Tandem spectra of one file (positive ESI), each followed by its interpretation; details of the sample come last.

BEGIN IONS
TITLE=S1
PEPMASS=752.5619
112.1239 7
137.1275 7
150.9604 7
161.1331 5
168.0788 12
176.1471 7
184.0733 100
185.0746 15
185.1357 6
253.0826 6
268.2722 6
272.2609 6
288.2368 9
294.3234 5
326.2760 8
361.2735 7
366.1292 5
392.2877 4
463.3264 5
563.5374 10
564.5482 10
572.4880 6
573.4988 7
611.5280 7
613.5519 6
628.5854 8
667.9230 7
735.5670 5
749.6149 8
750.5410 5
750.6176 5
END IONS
Fragment formulas: 573.4988 C34H70O4P+, 361.2735 C23H37O3+, 184.0733 C5H15NO4P+, 168.0788 C5H15NO3P+. Ion formula probably C43H79NO7P+. Likely class: Glycerophospholipids. Confidence 0.57. RT = 9.7 min

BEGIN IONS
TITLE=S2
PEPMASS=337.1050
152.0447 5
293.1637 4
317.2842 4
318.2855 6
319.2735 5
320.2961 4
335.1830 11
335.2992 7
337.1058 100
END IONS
Ion formula probably C20H17O5+. May be an in-source fragment. RT = 10.0 min

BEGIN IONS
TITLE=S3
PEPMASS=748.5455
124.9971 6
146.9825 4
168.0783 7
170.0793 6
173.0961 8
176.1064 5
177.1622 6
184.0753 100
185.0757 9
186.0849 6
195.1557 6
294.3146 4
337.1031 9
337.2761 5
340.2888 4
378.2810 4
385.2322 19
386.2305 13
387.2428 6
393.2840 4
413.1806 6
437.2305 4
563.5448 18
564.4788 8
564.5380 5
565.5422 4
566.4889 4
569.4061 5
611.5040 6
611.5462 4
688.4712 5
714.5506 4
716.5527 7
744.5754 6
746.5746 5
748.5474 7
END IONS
Peaks explained: 611.5040 C33H72O7P+, 564.5380 C36H70NO3+, 563.5448 C37H71O3+, 184.0753 C12H10NO+, 173.0961 C12H13O+, 168.0783 C5H15NO3P+. Ion formula probably C40H79NO9P+. Likely class: Glycerophospholipids. Confidence 0.54. RT = 9.9 min

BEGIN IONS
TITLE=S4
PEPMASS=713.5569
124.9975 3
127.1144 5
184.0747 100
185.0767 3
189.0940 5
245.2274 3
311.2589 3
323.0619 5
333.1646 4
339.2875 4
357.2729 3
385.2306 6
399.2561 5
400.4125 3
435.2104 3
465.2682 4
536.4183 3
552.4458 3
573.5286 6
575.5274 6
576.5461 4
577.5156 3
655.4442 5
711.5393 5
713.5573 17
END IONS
Ion formula probably C40H78N2O6P+. Confidence 0.88. RT = 9.9 min

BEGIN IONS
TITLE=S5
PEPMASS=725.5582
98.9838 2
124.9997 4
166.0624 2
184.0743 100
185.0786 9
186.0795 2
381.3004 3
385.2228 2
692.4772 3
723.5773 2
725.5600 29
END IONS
Probably SM 36:4;O2, C41H77N2O6P, as [M+H]+. Confidence 0.86. RT = 9.9 min

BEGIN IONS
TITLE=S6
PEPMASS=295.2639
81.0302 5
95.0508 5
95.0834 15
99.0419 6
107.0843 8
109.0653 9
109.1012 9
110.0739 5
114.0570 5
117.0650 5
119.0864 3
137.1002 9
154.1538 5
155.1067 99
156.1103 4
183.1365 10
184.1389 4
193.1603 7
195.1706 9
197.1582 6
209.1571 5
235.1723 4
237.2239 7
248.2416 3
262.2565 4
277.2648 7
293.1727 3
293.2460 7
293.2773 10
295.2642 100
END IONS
The ion is C19H35O2+. A better scan would help confirm this. Confidence 0.97. RT = 9.9 min

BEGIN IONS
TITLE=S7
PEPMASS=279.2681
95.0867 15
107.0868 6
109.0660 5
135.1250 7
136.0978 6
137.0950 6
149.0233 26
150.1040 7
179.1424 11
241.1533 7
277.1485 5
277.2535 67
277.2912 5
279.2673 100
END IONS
Fragments with one fitting formula: 109.0660 C7H9O+, 107.0868 C8H11+, 95.0867 C7H11+. RT = 10.0 min

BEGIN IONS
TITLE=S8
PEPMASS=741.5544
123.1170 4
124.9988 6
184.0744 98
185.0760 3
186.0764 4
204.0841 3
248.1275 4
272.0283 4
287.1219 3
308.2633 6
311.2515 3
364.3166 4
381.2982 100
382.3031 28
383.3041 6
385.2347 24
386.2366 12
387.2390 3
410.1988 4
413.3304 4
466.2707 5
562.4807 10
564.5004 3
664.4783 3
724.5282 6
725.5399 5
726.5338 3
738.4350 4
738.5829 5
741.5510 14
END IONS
Assigned ions: 724.5282 C41H75NO7P+, 184.0744 C5H15NO4P+. Ion formula probably C41H78N2O7P+. RT = 9.9 min

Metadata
Sample origin: Tunicata
Mass spectrometer: Bruker Maxis qTOF
Preparation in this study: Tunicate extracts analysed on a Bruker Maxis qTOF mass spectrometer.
Study design: Extracts of South African tunicates were profiled by LC-MS/MS for molecular networking. The runs are individual collected specimens with no designed comparison.
Sample metadata: method: Bruker Maxis qTOF; setting: South Africa marine collection; material: tunicate extract
Title: South African Tunicate Collection
Keywords: Tunicates
